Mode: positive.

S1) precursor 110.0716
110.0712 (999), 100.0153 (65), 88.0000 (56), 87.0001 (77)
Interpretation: Best ion formula, uncertain: C5H8N3+. This scan alone may not settle the call. tR 10.0 min.

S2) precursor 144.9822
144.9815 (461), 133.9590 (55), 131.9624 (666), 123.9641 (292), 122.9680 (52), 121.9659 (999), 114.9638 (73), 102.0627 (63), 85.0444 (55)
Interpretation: Likely inorganic or metal-containing ion. tR 9.8 min.

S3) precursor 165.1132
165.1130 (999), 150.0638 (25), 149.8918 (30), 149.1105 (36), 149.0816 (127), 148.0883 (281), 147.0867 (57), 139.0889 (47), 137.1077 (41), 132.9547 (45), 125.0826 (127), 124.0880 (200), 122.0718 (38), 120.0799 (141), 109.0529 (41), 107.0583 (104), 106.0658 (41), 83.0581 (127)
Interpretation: Ion formula C8H13N4+; adduct and structure open. tR 10.0 min.

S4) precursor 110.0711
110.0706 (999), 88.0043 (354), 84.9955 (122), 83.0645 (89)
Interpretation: Best ion formula, uncertain: C5H8N3+. tR 9.9 min.

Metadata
Source given for the study: Homo sapiens
MS platform: maXis
Strain: Streptococcus sp. OBRC6
Medium: brain heart infusion broth
Extract: SPE, 100% methanol elution
Method: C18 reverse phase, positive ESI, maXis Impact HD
Material: culture supernatant
Setting: aerobic
Project: HMP cultures full set
